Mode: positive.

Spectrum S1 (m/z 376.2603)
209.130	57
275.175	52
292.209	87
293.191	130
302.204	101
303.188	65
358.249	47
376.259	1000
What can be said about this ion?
Tentative composition C21H34N3O3+. Observed at 23.8 min.

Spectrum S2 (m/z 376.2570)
209.125	64
275.167	49
292.196	105
293.183	78 (C16H25N2O3+ (loss of C5H9N))
294.172	46
302.185	178 (C17H24N3O2+ (loss of C4H10O))
358.253	47
376.256	1000 (precursor)
Identity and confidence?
Tentatively CC(C)(C)C(=O)Nc1cc(NC(=O)C(C)(C)C)cc(NC(=O)C(C)(C)C)c1 (C21H33N3O3, [M+H]+). This scan alone may not settle the call. Observed at 24.8 min.
Possible structures for C21H33N3O3 [M+H]+ (probability): CC(C)(C)C(=O)Nc1cc(NC(=O)C(C)(C)C)cc(NC(=O)C(C)(C)C)c1: 0.56; other: 0.44

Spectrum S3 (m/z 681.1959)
175.043	35
207.065	1000 (C11H11O4+)
208.068	152
277.076	38
351.107	143 (C17H19O8+)
383.097	166 (C17H19O10+)
384.104	45
435.088	62 (C20H19O11+)
527.138	96 (C23H27O14+ (loss of C8H10O3))
528.143	43
Identity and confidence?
Tentative composition C31H37O17+. Observed at 8.2 min.

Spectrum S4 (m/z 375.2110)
67.055	284 (C5H7+)
83.049	636 (C5H7O+)
95.050	1000 (C6H7O+)
173.131	252 (C13H17+)
175.150	150 (C13H19+)
191.143	342 (C13H19O+ (loss of C9H12O4))
201.126	692 (C14H17O+ (loss of C8H14O4))
269.193	151 (C19H25O+ (loss of C3H6O4))
297.183	501 (C20H25O2+ (loss of C2H6O3))
315.194	491 (C20H27O3+ (loss of C2H4O2))
What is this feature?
Tentative composition C22H31O5+. Possibly formed in the source. Observed at 13.3 min.

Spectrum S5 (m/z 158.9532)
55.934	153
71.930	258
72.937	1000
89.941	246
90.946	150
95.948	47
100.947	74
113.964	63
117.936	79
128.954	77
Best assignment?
Reads as inorganic or metal-containing ion. Observed at 28.3 min.

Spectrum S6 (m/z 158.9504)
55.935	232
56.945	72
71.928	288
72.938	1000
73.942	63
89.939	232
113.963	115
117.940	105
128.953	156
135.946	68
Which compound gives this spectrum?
Reads as inorganic or metal-containing ion. Observed at 27.7 min.

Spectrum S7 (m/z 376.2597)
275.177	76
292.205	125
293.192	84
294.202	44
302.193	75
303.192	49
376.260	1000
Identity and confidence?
Tentative composition C21H34N3O3+. This scan alone may not settle the call. Observed at 24.4 min.

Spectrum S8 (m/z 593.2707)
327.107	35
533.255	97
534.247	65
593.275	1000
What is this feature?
Tentative composition C32H42NaO9+. This scan alone may not settle the call. Observed at 21.6 min.

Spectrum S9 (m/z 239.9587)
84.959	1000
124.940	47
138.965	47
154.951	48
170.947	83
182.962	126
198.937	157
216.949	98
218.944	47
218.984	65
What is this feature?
Reads as inorganic or metal-containing ion. Observed at 0.7 min.

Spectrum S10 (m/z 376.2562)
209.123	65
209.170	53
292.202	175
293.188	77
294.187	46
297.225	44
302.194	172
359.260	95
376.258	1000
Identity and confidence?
Tentative composition C21H34N3O3+. This scan alone may not settle the call. Observed at 24.1 min.

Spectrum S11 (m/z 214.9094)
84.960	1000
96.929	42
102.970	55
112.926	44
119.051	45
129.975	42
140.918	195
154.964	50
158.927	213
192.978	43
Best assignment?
Reads as inorganic or metal-containing ion. Observed at 0.6 min.

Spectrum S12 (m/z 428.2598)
95.049	627 (C6H7O+)
113.097	888 (C7H13O+)
191.144	926 (C13H19O+)
201.127	1000 (C14H17O+)
219.138	780 (C14H19O2+)
237.149	564 (C14H21O3+ (loss of C8H17NO4))
255.158	390 (C14H23O4+ (loss of C8H15NO3))
297.172	966
315.194	651 (C20H27O3+ (loss of C2H11NO4))
375.220	566 (C22H31O5+ (loss of 2 H2O + NH3))
What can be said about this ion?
Tentative composition C22H38NO7+. Likely class: Prenol lipids. This scan alone may not settle the call. Observed at 13.2 min.

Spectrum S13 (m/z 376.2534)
209.130	443 (C11H17N2O2+ (loss of C10H17NO))
210.127	70
218.133	76
275.174	126 (C16H23N2O2+ (loss of C5H11NO))
292.201	737 (C16H26N3O2+ (loss of C5H8O))
293.187	772
294.196	138 (C19H24N3+ (loss of C2H10O3))
302.187	1000 (C17H24N3O2+ (loss of C4H10O))
303.193	208
358.249	157 (C21H32N3O2+ (loss of H2O))
Identity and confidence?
Tentative composition C21H34N3O3+. Observed at 12.9 min.
Possible structures for C21H33N3O3 [M+H]+ (probability): CC(C)(C)C(=O)Nc1cc(NC(=O)C(C)(C)C)cc(NC(=O)C(C)(C)C)c1: 0.43; CC(C)CC(=O)Nc1cc(NC(=O)C(C)(C)C)cc(NC(=O)C(C)(C)C)c1: 0.04; other: 0.53

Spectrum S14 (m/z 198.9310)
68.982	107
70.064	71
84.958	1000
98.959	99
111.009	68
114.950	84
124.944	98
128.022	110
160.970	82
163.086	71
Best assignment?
Reads as inorganic or metal-containing ion. Observed at 0.7 min.

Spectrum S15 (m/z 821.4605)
113.097	178 (C7H13O+)
297.177	411
309.172	193 (C17H25O5+)
315.191	239
333.206	249 (C20H29O4+)
357.212	192 (C15H33O9+)
375.219	1000 (C22H31O5+)
376.226	208
393.230	412 (C22H33O6+)
394.233	115
Identity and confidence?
Tentative composition C44H69O14+. Observed at 13.3 min.
Possible structures for C22H34O7 [2M+H]+ (probability): Forskolin, C=CC1(C)CC(=O)C2(O)C(C)(O1)C(OC(C)=O)C(O)C1C(C)(C)CCC(O)C12C: 0.30; Isoforskolin, C=CC1(C)CC(=O)C2(O)C(C)(O1)C(O)C(OC(C)=O)C1C(C)(C)CCC(O)C12C: 0.11; C=CC1(C)CC(=O)C2(O1)C(C)(O)C(OC(C)=O)C(O)C1C(C)(C)CCC(O)C12C: 0.03; other: 0.56

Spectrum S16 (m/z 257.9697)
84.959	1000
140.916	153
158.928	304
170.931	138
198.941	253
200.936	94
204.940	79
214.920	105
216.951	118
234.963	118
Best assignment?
Reads as inorganic or metal-containing ion. Observed at 0.7 min.

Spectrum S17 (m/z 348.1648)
85.065	212 (C5H9O+)
131.086	154 (C10H11+)
147.079	103 (C10H11O+)
149.095	112 (C10H13O+ (loss of C5H13NO7))
159.082	206 (C11H11O+ (loss of C4H15NO7))
177.090	500 (C11H13O2+ (loss of C4H13NO6))
195.101	1000 (C11H15O3+ (loss of C4H11NO5))
196.109	108
235.099	156 (C13H15O4+ (loss of C2H11NO4))
277.106	218 (C15H17O5+ (loss of H9NO3))
What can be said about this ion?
Ion C15H26NO8+, likely [M+NH4]+ of C15H22O8; structure open. Observed at 4.4 min.

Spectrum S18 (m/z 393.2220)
95.049	469 (C6H7O+)
119.087	148 (C9H11+)
133.103	211 (C10H13+)
175.150	212 (C13H19+)
191.142	530 (C13H19O+)
201.130	334
219.138	437 (C14H19O2+ (loss of C8H14O4))
297.169	378 (C16H25O5+ (loss of C6H8O))
376.260	1000
377.265	214
What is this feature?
Tentative composition C22H33O6+. Another ion of the same compound would help confirm this. Observed at 13.2 min.

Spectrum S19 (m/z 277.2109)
67.054	257 (C5H7+)
77.038	179
79.055	467 (C6H7+ (loss of C10H23NaO2))
81.070	166 (C6H9+ (loss of C10H21NaO2))
91.055	327 (C7H7+ (loss of C9H23NaO2))
93.071	1000 (C7H9+ (loss of C9H21NaO2))
95.086	171 (C7H11+ (loss of C9H19NaO2))
107.085	360 (C8H11+ (loss of C8H19NaO2))
121.102	348 (C9H13+ (loss of C7H17NaO2))
135.116	171 (C10H15+ (loss of C6H15NaO2))
Best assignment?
Tentative composition C16H30NaO2+. This scan alone may not settle the call. Observed at 14.9 min.

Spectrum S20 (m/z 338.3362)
69.071	599 (C5H9+)
71.085	392 (C5H11+)
83.085	1000 (C6H11+)
97.101	920 (C7H13+)
100.077	357 (C5H10NO+)
109.100	287 (C8H13+)
111.117	285 (C8H15+)
121.101	436 (C9H13+)
123.117	306 (C9H15+)
135.117	541 (C10H15+)
Which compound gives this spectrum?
Tentatively the lipid FA 22:1 amide (C22H43NO, [M+H]+). Observed at 23.7 min.

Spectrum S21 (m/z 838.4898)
297.171	230 (C16H25O5+)
309.170	200 (C17H25O5+)
315.194	177 (C20H27O3+)
333.206	165 (C20H29O4+)
375.219	728
376.218	171
393.227	1000 (C22H33O6+)
394.234	321
411.241	779
428.267	551 (C22H38NO7+)
Annotation?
Tentative composition C44H72NO14+. Another ion of the same compound would help confirm this. Observed at 13.3 min.

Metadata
Species: Eremophila rhegos
Instrument: micrOTOF-Q II
Setting: eremean
Material: leaf extract
Phylogenetic clade: h10
Study: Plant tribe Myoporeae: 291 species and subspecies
